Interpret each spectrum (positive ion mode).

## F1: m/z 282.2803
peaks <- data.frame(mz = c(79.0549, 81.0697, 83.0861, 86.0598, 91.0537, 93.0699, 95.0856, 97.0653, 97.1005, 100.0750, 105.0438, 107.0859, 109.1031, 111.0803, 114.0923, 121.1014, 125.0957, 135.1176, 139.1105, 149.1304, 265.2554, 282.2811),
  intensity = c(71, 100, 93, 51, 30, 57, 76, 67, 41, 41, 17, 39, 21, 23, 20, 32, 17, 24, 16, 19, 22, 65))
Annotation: The ion is C18H36NO+. RT = 298 s.
Peak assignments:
  79.0549 = C6H7+
  81.0697 = C6H9+
  83.0861 = C6H11+
  86.0598 = C4H8NO+
  91.0537 = C7H7+
  93.0699 = C7H9+
  95.0856 = C7H11+
  97.0653 = C6H9O+
  97.1005 = C7H13+
  100.0750 = C5H10NO+
  107.0859 = C8H11+
  109.1031 = C8H13+
  111.0803 = C7H11O+
  114.0923 = C6H12NO+
  121.1014 = C9H13+
  125.0957 = C8H13O+
  135.1176 = C10H15+
  139.1105 = C9H15O+
  265.2554 = C18H33O+ loss of NH3
  282.2811 = C18H36NO+ precursor

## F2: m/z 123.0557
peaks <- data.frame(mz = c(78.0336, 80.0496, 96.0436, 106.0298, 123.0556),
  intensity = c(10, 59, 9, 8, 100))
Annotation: Likely Nicotinamide, NC(=O)c1cccnc1 (C6H6N2O, [M+H]+). Likely class: Pyridines and derivatives. RT = 313 s.
Peak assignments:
  78.0336 = C5H4N+ loss of CH3NO
  80.0496 = C5H6N+ loss of HNCO
  96.0436 = C5H6NO+ loss of HCN
  106.0298 = C6H4NO+ loss of NH3
  123.0556 = C6H7N2O+ precursor
Candidates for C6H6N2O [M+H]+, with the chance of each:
  90% Nicotinamide, NC(=O)c1cccnc1
  10% not listed

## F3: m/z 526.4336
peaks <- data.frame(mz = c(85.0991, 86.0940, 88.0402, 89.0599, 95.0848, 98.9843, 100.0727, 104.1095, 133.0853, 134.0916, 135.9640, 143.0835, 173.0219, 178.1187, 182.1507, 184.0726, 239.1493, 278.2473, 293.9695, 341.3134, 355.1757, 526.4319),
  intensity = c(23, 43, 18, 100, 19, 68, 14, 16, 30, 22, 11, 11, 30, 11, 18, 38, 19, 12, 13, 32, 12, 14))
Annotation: By mass alone: 89.0599 C4H9O2+, 88.0402 C3H6NO2+. Often a marker: 89.0599 (polyethylene glycol unit); isomers are possible. RT = 275 s

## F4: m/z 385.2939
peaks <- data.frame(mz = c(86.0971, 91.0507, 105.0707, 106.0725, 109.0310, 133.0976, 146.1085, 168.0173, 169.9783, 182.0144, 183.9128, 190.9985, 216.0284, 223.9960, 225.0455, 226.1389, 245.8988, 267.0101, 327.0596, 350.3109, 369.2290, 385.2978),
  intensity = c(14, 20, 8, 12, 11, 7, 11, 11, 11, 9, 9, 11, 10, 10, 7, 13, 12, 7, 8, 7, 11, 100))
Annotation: By mass alone: 86.0971 C5H12N+. Often a marker: 86.0971 (leucine or isoleucine immonium); isomers are possible. RT = 264 s

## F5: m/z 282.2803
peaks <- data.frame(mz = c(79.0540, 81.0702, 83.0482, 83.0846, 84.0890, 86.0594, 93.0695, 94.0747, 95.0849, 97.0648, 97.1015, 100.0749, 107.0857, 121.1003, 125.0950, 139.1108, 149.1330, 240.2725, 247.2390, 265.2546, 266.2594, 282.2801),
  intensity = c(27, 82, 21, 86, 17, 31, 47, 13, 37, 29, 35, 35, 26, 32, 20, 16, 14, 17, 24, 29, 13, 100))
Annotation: A weak lead: FA 18:1 amide, C18H35NO, [M+H]+. RT = 299 s.
Peak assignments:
  79.0540 = C6H7+
  81.0702 = C6H9+
  83.0482 = C5H7O+
  83.0846 = C6H11+
  86.0594 = C4H8NO+
  93.0695 = C7H9+
  95.0849 = C7H11+
  97.0648 = C6H9O+
  97.1015 = C7H13+
  100.0749 = C5H10NO+
  107.0857 = C8H11+
  121.1003 = C9H13+
  125.0950 = C8H13O+
  139.1108 = C9H15O+
  149.1330 = C11H17+
  265.2546 = C18H33O+ loss of NH3
  282.2801 = C18H36NO+ precursor

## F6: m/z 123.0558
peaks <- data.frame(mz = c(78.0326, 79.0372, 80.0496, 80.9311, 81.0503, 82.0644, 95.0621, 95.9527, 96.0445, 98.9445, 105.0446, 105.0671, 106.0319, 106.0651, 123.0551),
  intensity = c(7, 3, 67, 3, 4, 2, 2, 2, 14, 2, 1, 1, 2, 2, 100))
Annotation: Likely Nicotinamide, NC(=O)c1cccnc1 (C6H6N2O, [M+H]+). Likely class: Pyridines and derivatives. RT = 303 s.
Peak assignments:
  78.0326 = C5H4N+ loss of CH3NO
  80.0496 = C5H6N+ loss of HNCO
  96.0445 = C5H6NO+ loss of HCN
  123.0551 = C6H7N2O+ precursor
Candidates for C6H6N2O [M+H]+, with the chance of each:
  89% Nicotinamide, NC(=O)c1cccnc1
  11% not listed

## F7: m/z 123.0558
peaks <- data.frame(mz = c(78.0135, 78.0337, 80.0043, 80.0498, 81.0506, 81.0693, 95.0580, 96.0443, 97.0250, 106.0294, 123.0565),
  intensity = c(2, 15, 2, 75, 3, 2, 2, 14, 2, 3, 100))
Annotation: Likely Nicotinamide, NC(=O)c1cccnc1 (C6H6N2O, [M+H]+). Likely class: Pyridines and derivatives. RT = 303 s.
Peak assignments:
  78.0337 = C5H4N+ loss of CH3NO
  80.0498 = C5H6N+ loss of HNCO
  96.0443 = C5H6NO+ loss of HCN
  123.0565 = C6H7N2O+ precursor
Candidates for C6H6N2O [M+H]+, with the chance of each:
  90% Nicotinamide, NC(=O)c1cccnc1
  10% not listed

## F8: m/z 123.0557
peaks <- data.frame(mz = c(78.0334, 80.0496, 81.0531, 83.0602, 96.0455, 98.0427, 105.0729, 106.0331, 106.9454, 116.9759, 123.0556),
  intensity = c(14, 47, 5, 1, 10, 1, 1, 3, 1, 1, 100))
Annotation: Likely Nicotinamide, NC(=O)c1cccnc1 (C6H6N2O, [M+H]+). Likely class: Pyridines and derivatives. RT = 320 s.
Peak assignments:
  78.0334 = C5H4N+ loss of CH3NO
  80.0496 = C5H6N+ loss of HNCO
  96.0455 = C5H6NO+ loss of HCN
  123.0556 = C6H7N2O+ precursor
Candidates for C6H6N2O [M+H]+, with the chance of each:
  90% Nicotinamide, NC(=O)c1cccnc1
  10% not listed

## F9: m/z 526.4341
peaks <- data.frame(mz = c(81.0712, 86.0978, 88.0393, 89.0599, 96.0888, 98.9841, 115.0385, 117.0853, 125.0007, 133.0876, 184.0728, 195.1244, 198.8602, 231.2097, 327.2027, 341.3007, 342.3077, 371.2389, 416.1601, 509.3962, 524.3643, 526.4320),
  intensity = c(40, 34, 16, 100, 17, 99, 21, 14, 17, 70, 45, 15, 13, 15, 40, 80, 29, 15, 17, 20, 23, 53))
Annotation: By mass alone: 89.0599 C4H9O2+, 88.0393 C3H6NO2+, 86.0978 C5H12N+, 81.0712 C6H9+. Often a marker: 89.0599 (polyethylene glycol unit); isomers are possible. RT = 274 s

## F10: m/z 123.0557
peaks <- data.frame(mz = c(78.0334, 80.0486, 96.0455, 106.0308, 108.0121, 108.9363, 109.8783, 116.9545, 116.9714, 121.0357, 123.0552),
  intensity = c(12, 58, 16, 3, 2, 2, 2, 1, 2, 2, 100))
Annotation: Likely Nicotinamide, NC(=O)c1cccnc1 (C6H6N2O, [M+H]+). Likely class: Pyridines and derivatives. RT = 322 s.
Peak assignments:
  78.0334 = C5H4N+ loss of CH3NO
  80.0486 = C5H6N+ loss of HNCO
  96.0455 = C5H6NO+ loss of HCN
  106.0308 = C6H4NO+ loss of NH3
  123.0552 = C6H7N2O+ precursor
Candidates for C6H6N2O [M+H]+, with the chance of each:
  89% Nicotinamide, NC(=O)c1cccnc1
  11% not listed

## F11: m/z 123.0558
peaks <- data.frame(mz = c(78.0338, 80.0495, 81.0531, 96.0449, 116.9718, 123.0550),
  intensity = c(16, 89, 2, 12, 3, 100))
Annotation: Likely Nicotinamide, NC(=O)c1cccnc1 (C6H6N2O, [M+H]+). Likely class: Pyridines and derivatives. RT = 284 s.
Peak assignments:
  78.0338 = C5H4N+ loss of CH3NO
  80.0495 = C5H6N+ loss of HNCO
  96.0449 = C5H6NO+ loss of HCN
  123.0550 = C6H7N2O+ precursor
Candidates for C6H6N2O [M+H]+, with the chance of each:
  90% Nicotinamide, NC(=O)c1cccnc1
  10% not listed

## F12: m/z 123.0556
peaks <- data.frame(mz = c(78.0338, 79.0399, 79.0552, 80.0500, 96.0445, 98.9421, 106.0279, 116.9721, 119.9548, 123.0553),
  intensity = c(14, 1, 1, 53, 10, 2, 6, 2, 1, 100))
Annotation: Likely Nicotinamide, NC(=O)c1cccnc1 (C6H6N2O, [M+H]+). Likely class: Pyridines and derivatives. This scan alone may not settle the call. RT = 323 s.
Peak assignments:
  78.0338 = C5H4N+ loss of CH3NO
  80.0500 = C5H6N+ loss of HNCO
  96.0445 = C5H6NO+ loss of HCN
  106.0279 = C6H4NO+ loss of NH3
  123.0553 = C6H7N2O+ precursor
Candidates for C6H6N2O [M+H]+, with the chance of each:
  84% Nicotinamide, NC(=O)c1cccnc1
  16% not listed

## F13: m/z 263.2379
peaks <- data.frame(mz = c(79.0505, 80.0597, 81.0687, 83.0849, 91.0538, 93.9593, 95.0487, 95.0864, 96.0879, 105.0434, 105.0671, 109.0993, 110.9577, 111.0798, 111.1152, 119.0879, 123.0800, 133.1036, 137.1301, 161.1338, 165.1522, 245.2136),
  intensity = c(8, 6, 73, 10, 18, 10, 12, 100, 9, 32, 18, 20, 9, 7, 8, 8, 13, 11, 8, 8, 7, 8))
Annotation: Ion formula probably C18H31O+. RT = 273 s.
Peak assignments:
  81.0687 = C6H9+
  83.0849 = C6H11+
  91.0538 = C7H7+
  95.0487 = C6H7O+
  95.0864 = C7H11+
  111.0798 = C7H11O+
  111.1152 = C8H15+
  123.0800 = C8H11O+
  161.1338 = C12H17+

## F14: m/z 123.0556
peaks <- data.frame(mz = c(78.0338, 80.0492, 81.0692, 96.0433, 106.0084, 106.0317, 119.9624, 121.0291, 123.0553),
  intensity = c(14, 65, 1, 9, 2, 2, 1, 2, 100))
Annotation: Likely Nicotinamide, NC(=O)c1cccnc1 (C6H6N2O, [M+H]+). Likely class: Pyridines and derivatives. RT = 309 s.
Peak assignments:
  78.0338 = C5H4N+ loss of CH3NO
  80.0492 = C5H6N+ loss of HNCO
  96.0433 = C5H6NO+ loss of HCN
  123.0553 = C6H7N2O+ precursor
Candidates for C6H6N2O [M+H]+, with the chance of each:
  89% Nicotinamide, NC(=O)c1cccnc1
  11% not listed

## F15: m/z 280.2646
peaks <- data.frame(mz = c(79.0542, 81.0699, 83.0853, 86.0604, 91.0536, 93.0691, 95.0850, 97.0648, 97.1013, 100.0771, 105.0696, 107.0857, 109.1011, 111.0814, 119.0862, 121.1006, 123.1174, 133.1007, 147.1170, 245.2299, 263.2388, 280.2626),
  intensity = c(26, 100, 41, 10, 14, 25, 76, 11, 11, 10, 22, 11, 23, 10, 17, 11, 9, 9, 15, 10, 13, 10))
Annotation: The ion is C18H34NO+. RT = 281 s.
Peak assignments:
  79.0542 = C6H7+
  81.0699 = C6H9+
  83.0853 = C6H11+
  86.0604 = C4H8NO+
  91.0536 = C7H7+
  93.0691 = C7H9+
  95.0850 = C7H11+
  97.0648 = C6H9O+
  97.1013 = C7H13+
  100.0771 = C5H10NO+
  105.0696 = C8H9+
  107.0857 = C8H11+
  109.1011 = C8H13+
  111.0814 = C7H11O+
  119.0862 = C9H11+
  121.1006 = C9H13+
  123.1174 = C9H15+
  133.1007 = C10H13+
  147.1170 = C11H15+
  263.2388 = C18H31O+ loss of NH3
  280.2626 = C18H34NO+ precursor

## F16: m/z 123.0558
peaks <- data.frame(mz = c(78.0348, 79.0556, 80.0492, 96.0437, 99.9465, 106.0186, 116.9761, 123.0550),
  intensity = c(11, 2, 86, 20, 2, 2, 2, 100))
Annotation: Likely Nicotinamide, NC(=O)c1cccnc1 (C6H6N2O, [M+H]+). Likely class: Pyridines and derivatives. RT = 311 s.
Peak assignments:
  78.0348 = C5H4N+ loss of CH3NO
  80.0492 = C5H6N+ loss of HNCO
  96.0437 = C5H6NO+ loss of HCN
  123.0550 = C6H7N2O+ precursor
Candidates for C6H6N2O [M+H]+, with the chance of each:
  89% Nicotinamide, NC(=O)c1cccnc1
  11% not listed

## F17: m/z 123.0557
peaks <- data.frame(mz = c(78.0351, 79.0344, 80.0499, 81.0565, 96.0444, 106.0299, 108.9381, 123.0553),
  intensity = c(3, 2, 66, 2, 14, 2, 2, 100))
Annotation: Likely Nicotinamide, NC(=O)c1cccnc1 (C6H6N2O, [M+H]+). Likely class: Pyridines and derivatives. RT = 316 s.
Peak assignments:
  78.0351 = C5H4N+ loss of CH3NO
  80.0499 = C5H6N+ loss of HNCO
  96.0444 = C5H6NO+ loss of HCN
  123.0553 = C6H7N2O+ precursor
Candidates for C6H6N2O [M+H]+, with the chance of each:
  90% Nicotinamide, NC(=O)c1cccnc1
  10% not listed

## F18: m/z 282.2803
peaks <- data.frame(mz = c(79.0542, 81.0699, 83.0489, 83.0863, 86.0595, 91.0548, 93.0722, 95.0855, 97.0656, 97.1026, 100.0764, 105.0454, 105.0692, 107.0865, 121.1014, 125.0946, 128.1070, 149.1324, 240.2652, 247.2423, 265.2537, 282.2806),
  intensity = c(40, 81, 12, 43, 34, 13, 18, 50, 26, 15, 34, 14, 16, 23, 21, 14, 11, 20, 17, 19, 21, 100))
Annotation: The ion is C18H36NO+. RT = 301 s.
Peak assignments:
  79.0542 = C6H7+
  81.0699 = C6H9+
  83.0489 = C5H7O+
  83.0863 = C6H11+
  86.0595 = C4H8NO+
  91.0548 = C7H7+
  95.0855 = C7H11+
  97.0656 = C6H9O+
  97.1026 = C7H13+
  100.0764 = C5H10NO+
  105.0692 = C8H9+
  107.0865 = C8H11+
  121.1014 = C9H13+
  125.0946 = C8H13O+
  128.1070 = C7H14NO+
  149.1324 = C11H17+
  247.2423 = C18H31+ loss of H2O + NH3
  265.2537 = C18H33O+ loss of NH3
  282.2806 = C18H36NO+ precursor

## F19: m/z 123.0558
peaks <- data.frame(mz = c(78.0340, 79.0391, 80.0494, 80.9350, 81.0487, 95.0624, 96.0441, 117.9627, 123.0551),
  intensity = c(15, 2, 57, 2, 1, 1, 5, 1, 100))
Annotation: Likely Nicotinamide, NC(=O)c1cccnc1 (C6H6N2O, [M+H]+). Likely class: Pyridines and derivatives. RT = 304 s.
Peak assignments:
  78.0340 = C5H4N+ loss of CH3NO
  80.0494 = C5H6N+ loss of HNCO
  96.0441 = C5H6NO+ loss of HCN
  123.0551 = C6H7N2O+ precursor
Candidates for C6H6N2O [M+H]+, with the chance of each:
  89% Nicotinamide, NC(=O)c1cccnc1
  11% not listed

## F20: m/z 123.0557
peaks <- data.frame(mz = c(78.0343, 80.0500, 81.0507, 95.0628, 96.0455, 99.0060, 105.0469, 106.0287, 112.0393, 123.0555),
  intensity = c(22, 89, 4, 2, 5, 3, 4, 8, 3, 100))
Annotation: Likely Nicotinamide, NC(=O)c1cccnc1 (C6H6N2O, [M+H]+). Likely class: Pyridines and derivatives. RT = 305 s.
Peak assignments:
  78.0343 = C5H4N+ loss of CH3NO
  80.0500 = C5H6N+ loss of HNCO
  96.0455 = C5H6NO+ loss of HCN
  106.0287 = C6H4NO+ loss of NH3
  123.0555 = C6H7N2O+ precursor
Candidates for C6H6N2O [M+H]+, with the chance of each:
  90% Nicotinamide, NC(=O)c1cccnc1
  10% not listed

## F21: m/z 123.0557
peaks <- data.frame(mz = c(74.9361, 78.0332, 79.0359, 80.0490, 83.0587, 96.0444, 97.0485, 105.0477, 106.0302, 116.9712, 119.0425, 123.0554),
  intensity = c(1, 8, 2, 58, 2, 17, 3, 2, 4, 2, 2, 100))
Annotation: Likely Nicotinamide, NC(=O)c1cccnc1 (C6H6N2O, [M+H]+). Likely class: Pyridines and derivatives. RT = 321 s.
Peak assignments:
  78.0332 = C5H4N+ loss of CH3NO
  80.0490 = C5H6N+ loss of HNCO
  96.0444 = C5H6NO+ loss of HCN
  106.0302 = C6H4NO+ loss of NH3
  123.0554 = C6H7N2O+ precursor
Candidates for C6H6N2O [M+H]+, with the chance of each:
  90% Nicotinamide, NC(=O)c1cccnc1
  10% not listed

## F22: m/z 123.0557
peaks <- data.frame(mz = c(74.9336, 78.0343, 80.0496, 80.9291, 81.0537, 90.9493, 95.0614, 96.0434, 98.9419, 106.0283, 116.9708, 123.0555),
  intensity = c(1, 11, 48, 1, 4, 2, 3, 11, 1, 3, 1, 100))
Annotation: Likely Nicotinamide, NC(=O)c1cccnc1 (C6H6N2O, [M+H]+). Likely class: Pyridines and derivatives. RT = 307 s.
Peak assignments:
  78.0343 = C5H4N+ loss of CH3NO
  80.0496 = C5H6N+ loss of HNCO
  95.0614 = C5H7N2+ loss of CO
  96.0434 = C5H6NO+ loss of HCN
  106.0283 = C6H4NO+ loss of NH3
  123.0555 = C6H7N2O+ precursor
Candidates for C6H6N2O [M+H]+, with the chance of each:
  89% Nicotinamide, NC(=O)c1cccnc1
  11% not listed

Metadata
MS platform: maXis
Study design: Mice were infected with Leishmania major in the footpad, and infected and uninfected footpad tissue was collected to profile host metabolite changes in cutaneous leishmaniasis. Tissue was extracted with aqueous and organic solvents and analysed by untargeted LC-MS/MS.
Method: aqueous extract
Run type: blank
Project: Molecular changes associated with cutaneous leishmaniasis
Accession: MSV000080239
